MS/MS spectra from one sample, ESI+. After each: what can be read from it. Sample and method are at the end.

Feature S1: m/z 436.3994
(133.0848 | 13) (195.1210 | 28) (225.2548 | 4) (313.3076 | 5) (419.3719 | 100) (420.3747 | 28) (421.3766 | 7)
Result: [M+NH4]+ of C24H50O5; a weak lead is 2-[2-[2-(2-hexadecoxyethoxy)ethoxy]ethoxy]ethanol, CCCCCCCCCCCCCCCCOCCOCCOCCOCCO or something close to it. Likely class: Organooxygen compounds. Observed at 8.0 min.
Annotated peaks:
195.1210: C8H19O5+
225.2548: C16H33+
419.3719: C24H51O5+ (NH3 lost)
Candidates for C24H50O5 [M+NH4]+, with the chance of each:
2-[2-[2-(2-hexadecoxyethoxy)ethoxy]ethoxy]ethanol, CCCCCCCCCCCCCCCCOCCOCCOCCOCCO, p=53%
not listed, p=47%

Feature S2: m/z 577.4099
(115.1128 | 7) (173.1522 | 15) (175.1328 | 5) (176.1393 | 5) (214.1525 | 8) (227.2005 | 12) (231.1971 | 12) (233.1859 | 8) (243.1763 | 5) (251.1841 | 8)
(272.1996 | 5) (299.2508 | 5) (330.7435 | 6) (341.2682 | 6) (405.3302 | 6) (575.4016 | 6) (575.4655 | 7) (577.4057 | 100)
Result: Likely formula C32H58O7 ([M+Na]+, ion C32H58NaO7+). This ion alone may not settle the call. Observed at 8.7 min.
Annotated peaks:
115.1128: C7H15O+
173.1522: C10H21O2+
175.1328: C9H19O3+
227.2005: C14H27O2+
233.1859: C14H26NaO+
251.1841: C12H27O5+
577.4057: precursor

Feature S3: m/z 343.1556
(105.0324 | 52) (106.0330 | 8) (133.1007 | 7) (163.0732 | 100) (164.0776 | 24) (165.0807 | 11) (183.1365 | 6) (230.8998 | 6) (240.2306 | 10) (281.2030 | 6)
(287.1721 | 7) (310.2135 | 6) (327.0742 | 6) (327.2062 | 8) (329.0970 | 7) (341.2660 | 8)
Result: [M+H]+ of C20H22O5; best candidate, uncertain: Di(propylene glycol) dibenzoate, CC(COCC(C)OC(=O)c1ccccc1)OC(=O)c1ccccc1. This scan alone may not settle the call. Observed at 8.8 min.
Annotated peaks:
105.0324: C7H5O+
133.1007: C10H13+
163.0732: C10H11O2+
Candidates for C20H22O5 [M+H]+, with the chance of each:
Di(propylene glycol) dibenzoate, CC(COCC(C)OC(=O)c1ccccc1)OC(=O)c1ccccc1, p=68%
3-(3-benzoyloxypropoxy)propyl benzoate, O=C(OCCCOCCCOC(=O)c1ccccc1)c1ccccc1, p=8%
2-(2-benzoyloxypropoxy)propyl benzoate, CC(COC(=O)c1ccccc1)OCC(C)OC(=O)c1ccccc1, p=5%
not listed, p=19%

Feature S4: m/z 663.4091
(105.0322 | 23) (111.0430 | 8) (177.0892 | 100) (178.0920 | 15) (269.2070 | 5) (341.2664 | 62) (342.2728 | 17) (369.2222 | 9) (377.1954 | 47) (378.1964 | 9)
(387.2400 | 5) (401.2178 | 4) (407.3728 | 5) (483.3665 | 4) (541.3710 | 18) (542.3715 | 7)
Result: Ion formula probably C37H59O10+. This ion alone may not settle the call. Observed at 8.4 min.
Annotated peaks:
105.0322: C7H5O+
111.0430: C6H7O2+
177.0892: C11H13O2+
269.2070: C16H29O3+
341.2664: C20H37O4+
369.2222: C20H33O6+
377.1954: C21H29O6+
387.2400: C20H35O7+
401.2178: C20H33O8+
483.3665: C28H51O6+
541.3710: C30H53O8+

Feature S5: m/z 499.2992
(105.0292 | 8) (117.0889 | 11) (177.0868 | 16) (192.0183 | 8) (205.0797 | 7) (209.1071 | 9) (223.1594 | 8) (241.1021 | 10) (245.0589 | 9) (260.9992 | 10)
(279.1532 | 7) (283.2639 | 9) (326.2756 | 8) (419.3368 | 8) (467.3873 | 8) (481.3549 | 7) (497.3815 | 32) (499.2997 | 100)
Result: Ion formula probably C28H44NaO6+. This ion alone may not settle the call. Observed at 8.2 min.

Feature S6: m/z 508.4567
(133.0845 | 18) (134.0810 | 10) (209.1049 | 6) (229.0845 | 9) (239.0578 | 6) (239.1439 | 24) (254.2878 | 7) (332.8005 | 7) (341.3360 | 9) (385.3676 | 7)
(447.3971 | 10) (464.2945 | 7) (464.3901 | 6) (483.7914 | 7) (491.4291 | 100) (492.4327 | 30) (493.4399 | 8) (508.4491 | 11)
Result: Likely formula C28H58O6 ([M+NH4]+, ion C28H62NO6+). Likely class: Organooxygen compounds. This scan alone may not settle the call. Observed at 8.6 min.
Annotated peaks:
447.3971: C26H55O5+ (C2H7NO lost)
464.3901: C25H54NO6+ (C3H8 lost)
491.4291: C28H59O6+ (NH3 lost)
508.4491: precursor
Candidates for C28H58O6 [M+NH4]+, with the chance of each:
2-[2-[2-[2-(2-octadecoxyethoxy)ethoxy]ethoxy]ethoxy]ethanol, CCCCCCCCCCCCCCCCCCOCCOCCOCCOCCOCCO, p=36%
not listed, p=64%

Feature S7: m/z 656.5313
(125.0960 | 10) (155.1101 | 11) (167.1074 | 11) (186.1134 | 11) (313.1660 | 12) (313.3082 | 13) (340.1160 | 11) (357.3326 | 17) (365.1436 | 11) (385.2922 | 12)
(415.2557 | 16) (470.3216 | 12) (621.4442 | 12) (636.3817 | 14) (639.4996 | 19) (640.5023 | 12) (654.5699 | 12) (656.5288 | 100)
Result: Ion formula probably C34H74NO10+. This scan alone may not settle the call. Observed at 8.0 min.

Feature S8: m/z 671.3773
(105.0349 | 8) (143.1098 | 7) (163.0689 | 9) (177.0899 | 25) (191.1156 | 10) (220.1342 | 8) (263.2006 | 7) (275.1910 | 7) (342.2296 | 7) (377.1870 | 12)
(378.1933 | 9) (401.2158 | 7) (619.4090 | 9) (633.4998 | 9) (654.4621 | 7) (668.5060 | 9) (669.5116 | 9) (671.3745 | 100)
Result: Ion formula probably C36H56NaO10+. This ion alone may not settle the call. Observed at 8.2 min.

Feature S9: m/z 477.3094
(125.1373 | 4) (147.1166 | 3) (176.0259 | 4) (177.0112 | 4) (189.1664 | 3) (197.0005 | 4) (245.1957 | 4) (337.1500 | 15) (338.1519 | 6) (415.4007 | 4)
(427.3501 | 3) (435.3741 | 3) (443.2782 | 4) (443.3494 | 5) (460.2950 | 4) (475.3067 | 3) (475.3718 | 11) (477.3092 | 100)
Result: Composition C26H47NaO4P+; not identified further. This scan alone may not settle the call. Observed at 8.8 min.

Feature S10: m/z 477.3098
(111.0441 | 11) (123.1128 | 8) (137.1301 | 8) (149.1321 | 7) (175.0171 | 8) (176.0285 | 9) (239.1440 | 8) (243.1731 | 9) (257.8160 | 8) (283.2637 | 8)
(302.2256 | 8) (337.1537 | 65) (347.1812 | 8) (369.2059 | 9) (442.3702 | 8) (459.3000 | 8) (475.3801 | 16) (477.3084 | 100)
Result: Likely formula C26H47O4P ([M+Na]+, ion C26H47NaO4P+). This scan alone may not settle the call. Observed at 8.8 min.
Annotated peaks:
149.1321: C11H17+
239.1440: C17H19O+
337.1537: C16H27NaO4P+
459.3000: C26H45NaO3P+ (H2O lost)
477.3084: precursor
Candidates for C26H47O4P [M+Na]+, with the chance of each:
bis(8-methylnonyl) phenyl phosphate, CC(C)CCCCCCCOP(=O)(OCCCCCCCC(C)C)Oc1ccccc1, p=33%
didecyl phenyl phosphate, CCCCCCCCCCOP(=O)(OCCCCCCCCCC)Oc1ccccc1, p=18%
(4-hydroxyphenyl) bis(8-methylnonyl) phosphite, CC(C)CCCCCCCOP(OCCCCCCCC(C)C)Oc1ccc(O)cc1, p=4%
not listed, p=45%

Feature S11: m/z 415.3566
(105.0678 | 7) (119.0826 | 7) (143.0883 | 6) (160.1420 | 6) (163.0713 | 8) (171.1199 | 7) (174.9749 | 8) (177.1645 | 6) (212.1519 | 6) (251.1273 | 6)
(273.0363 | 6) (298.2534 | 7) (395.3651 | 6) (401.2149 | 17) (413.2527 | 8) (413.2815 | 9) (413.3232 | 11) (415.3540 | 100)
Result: Ion formula probably C28H47O2+. This scan alone may not settle the call. Observed at 8.4 min.

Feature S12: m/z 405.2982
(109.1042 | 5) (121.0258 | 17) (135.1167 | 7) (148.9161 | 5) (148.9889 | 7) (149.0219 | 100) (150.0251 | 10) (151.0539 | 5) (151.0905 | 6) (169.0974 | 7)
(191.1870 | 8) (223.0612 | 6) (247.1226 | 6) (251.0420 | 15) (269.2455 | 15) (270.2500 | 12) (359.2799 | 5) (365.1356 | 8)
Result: Ion formula probably C25H41O4+. Observed at 8.8 min.
Annotated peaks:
121.0258: C7H5O2+
135.1167: C10H15+
149.0219: C8H5O3+
151.0539: C12H7+
269.2455: C17H33O2+
Candidates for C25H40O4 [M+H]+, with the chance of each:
1-O-hexyl 2-O-undecyl benzene-1,2-dicarboxylate, CCCCCCCCCCCOC(=O)c1ccccc1C(=O)OCCCCCC, p=12%
2-O-dodecyl 1-O-pentyl benzene-1,2-dicarboxylate, CCCCCCCCCCCCOC(=O)c1ccccc1C(=O)OCCCCC, p=5%
not listed, p=83%

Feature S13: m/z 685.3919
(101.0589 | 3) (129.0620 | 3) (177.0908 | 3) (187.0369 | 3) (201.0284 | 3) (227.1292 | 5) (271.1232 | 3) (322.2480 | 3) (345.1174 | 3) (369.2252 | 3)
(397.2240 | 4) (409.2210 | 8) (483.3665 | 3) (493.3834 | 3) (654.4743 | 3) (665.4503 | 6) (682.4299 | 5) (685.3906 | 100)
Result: Likely formula C37H58O10 ([M+Na]+, ion C37H58NaO10+). This ion alone may not settle the call. Observed at 8.3 min.
Annotated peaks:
101.0589: C5H9O2+
177.0908: C11H13O2+
227.1292: C12H19O4+
397.2240: C21H33O7+
685.3906: precursor

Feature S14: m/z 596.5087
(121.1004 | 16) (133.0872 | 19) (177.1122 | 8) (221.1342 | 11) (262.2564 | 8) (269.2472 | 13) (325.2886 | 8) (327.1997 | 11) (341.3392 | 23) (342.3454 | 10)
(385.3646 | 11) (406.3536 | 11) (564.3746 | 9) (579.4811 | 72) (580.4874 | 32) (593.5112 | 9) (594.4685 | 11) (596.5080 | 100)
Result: Composition C32H70NO8+; not identified further. Likely class: Organooxygen compounds. This scan alone may not settle the call. Observed at 8.6 min.
Annotated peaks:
121.1004: C9H13+
269.2472: C17H33O2+
325.2886: C24H37+
327.1997: C14H31O8+
406.3536: C22H48NO5+
579.4811: C32H67O8+ (NH3 lost)
596.5080: precursor

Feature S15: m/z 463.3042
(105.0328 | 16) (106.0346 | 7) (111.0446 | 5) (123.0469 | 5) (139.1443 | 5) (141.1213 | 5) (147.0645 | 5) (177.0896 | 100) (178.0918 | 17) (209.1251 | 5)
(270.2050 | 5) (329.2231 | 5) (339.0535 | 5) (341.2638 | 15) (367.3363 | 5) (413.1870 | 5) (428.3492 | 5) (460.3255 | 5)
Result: Likely formula C27H42O6 ([M+H]+, ion C27H43O6+). This scan alone may not settle the call. Observed at 8.1 min.
Annotated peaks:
105.0328: C7H5O+
111.0446: C6H7O2+
147.0645: C6H11O4+
177.0896: C11H13O2+
329.2231: C25H29+
341.2638: C20H37O4+

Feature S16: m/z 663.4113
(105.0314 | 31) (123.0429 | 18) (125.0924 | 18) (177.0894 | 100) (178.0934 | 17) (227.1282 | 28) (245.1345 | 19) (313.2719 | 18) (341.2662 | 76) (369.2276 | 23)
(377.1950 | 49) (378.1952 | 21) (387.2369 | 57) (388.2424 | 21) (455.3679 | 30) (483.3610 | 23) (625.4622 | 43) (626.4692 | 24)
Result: Ion formula probably C37H59O10+. This ion alone may not settle the call. Observed at 8.3 min.
Annotated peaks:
105.0314: C7H5O+
123.0429: C7H7O2+
177.0894: C11H13O2+
227.1282: C12H19O4+
245.1345: C12H21O5+
313.2719: C19H37O3+
341.2662: C20H37O4+
369.2276: C20H33O6+
377.1950: C21H29O6+
387.2369: C20H35O7+

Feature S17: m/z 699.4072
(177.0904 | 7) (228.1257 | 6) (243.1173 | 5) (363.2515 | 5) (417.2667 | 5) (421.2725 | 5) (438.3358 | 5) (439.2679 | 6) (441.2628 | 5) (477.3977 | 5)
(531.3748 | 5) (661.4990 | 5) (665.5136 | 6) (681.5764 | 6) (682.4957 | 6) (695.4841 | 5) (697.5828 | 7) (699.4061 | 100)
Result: Ion formula probably C38H60NaO10+. This ion alone may not settle the call. Observed at 8.5 min.

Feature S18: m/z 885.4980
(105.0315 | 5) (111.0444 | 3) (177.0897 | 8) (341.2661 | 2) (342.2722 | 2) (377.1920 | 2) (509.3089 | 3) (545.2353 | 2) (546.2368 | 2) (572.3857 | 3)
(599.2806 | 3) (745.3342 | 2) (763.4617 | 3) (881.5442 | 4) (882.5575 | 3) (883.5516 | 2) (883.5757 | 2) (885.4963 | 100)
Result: Ion formula probably C47H74NaO14+. Observed at 8.6 min.
Annotated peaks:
111.0444: C6H7O2+
745.3342: C37H54NaO14+
885.4963: precursor

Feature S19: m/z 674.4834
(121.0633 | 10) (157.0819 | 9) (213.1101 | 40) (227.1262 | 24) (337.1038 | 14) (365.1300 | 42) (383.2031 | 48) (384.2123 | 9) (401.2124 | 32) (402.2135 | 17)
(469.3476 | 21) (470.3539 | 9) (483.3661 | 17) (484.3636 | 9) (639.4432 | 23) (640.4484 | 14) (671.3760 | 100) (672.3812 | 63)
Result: Composition C36H68NO10+; not identified further. This scan alone may not settle the call. Observed at 8.1 min.

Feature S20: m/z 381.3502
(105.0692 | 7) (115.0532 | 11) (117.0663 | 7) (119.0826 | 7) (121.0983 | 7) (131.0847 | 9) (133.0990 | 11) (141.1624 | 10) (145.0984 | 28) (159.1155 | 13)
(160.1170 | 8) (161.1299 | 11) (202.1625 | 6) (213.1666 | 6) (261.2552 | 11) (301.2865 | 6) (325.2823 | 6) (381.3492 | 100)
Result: Ion formula probably C28H45+. This scan alone may not settle the call. Observed at 8.2 min.
Annotated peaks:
105.0692: C8H9+
115.0532: C9H7+
131.0847: C10H11+
133.0990: C10H13+
141.1624: C10H21+
159.1155: C12H15+
161.1299: C12H17+
261.2552: C19H33+
301.2865: C22H37+ (C6H8 lost)
381.3492: precursor
Candidates, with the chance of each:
C=C(CCC(C)C1CCC2C3CC=C4C=CCCC4(C)C3CCC12C)C(C)C as [M+H]+, p=9%
CC(C)C(C)C=CC(C)C1CCC2C3=CCC4CC=CCC4(C)C3CCC21C as [M+H]+, p=6%
22-hydroxycampesterol, CC(C)C(C)CC(O)C(C)C1CCC2C3CC=C4CC(O)CCC4(C)C3CCC12C as [M+H-2H2O]+, p=5%
not listed, p=80%

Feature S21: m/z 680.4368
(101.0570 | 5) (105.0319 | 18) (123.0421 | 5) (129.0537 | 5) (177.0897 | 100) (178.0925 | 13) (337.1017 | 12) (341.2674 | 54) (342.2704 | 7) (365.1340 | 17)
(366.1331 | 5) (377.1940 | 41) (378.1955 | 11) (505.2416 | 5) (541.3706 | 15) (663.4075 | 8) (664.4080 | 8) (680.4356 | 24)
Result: Likely formula C37H58O10 ([M+NH4]+, ion C37H62NO10+). Observed at 8.3 min.
Annotated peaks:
105.0319: C7H5O+
123.0421: C7H7O2+
129.0537: C6H9O3+
177.0897: C11H13O2+
341.2674: C20H37O4+
377.1940: C21H29O6+
541.3706: C30H53O8+
663.4075: C37H59O10+ (NH3 lost)
664.4080: C36H58NO10+ (CH4 lost)
680.4356: precursor

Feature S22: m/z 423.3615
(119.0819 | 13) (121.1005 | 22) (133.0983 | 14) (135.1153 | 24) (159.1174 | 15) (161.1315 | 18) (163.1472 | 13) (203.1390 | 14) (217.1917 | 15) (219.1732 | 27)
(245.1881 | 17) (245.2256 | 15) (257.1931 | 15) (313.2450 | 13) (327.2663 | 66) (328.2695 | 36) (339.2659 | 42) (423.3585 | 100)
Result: Likely formula C30H46O ([M+H]+, ion C30H47O+). Observed at 8.5 min.
Annotated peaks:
121.1005: C9H13+
135.1153: C10H15+
159.1174: C12H15+
161.1315: C12H17+
163.1472: C12H19+
217.1917: C16H25+
219.1732: C15H23O+
245.1881: C17H25O+
245.2256: C18H29+
327.2663: C23H35O+ (C7H12 lost)
339.2659: C24H35O+ (C6H12 lost)
423.3585: precursor

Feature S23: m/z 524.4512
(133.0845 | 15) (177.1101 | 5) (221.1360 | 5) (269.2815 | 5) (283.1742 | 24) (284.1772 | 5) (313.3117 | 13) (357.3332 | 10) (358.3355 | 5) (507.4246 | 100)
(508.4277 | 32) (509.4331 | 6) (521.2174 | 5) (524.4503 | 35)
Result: [M+NH4]+ of C28H58O7; a weak lead is CCCCCCCCCCCCCCCCOCCOCCOCCOCCOCCOCCO or something close to it. Likely class: Organooxygen compounds. Observed at 8.0 min.
Annotated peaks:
269.2815: C18H37O+
283.1742: C12H27O7+
507.4246: C28H59O7+ (NH3 lost)
524.4503: precursor
Candidates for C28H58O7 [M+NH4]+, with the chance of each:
CCCCCCCCCCCCCCCCOCCOCCOCCOCCOCCOCCO, p=51%
not listed, p=49%

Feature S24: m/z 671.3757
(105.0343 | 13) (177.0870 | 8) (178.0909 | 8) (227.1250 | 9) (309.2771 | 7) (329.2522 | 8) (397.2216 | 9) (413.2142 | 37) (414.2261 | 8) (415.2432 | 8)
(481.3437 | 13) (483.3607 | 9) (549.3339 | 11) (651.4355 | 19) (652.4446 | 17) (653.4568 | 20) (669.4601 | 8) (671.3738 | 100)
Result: Likely formula C36H56O10 ([M+Na]+, ion C36H56NaO10+). This ion alone may not settle the call. Observed at 8.2 min.
Annotated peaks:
105.0343: C7H5O+
177.0870: C9H14NaO2+
671.3738: precursor

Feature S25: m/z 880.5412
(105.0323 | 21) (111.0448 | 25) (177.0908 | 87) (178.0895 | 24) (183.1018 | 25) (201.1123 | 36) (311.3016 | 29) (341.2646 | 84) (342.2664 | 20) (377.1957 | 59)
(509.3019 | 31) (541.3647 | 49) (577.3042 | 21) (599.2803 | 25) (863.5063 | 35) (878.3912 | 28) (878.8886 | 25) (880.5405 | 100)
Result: Ion formula probably C47H78NO14+. This scan alone may not settle the call. Observed at 8.6 min.
Annotated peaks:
105.0323: C7H5O+
111.0448: C6H7O2+
177.0908: C11H13O2+
183.1018: C10H15O3+
201.1123: C10H17O4+
341.2646: C20H37O4+
377.1957: C21H29O6+
509.3019: C28H45O8+
541.3647: C30H53O8+
863.5063: C47H75O14+ (NH3 lost)
880.5405: precursor

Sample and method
Organism: Homo sapiens
MS platform: maXis
Sample: material: skin swab
Data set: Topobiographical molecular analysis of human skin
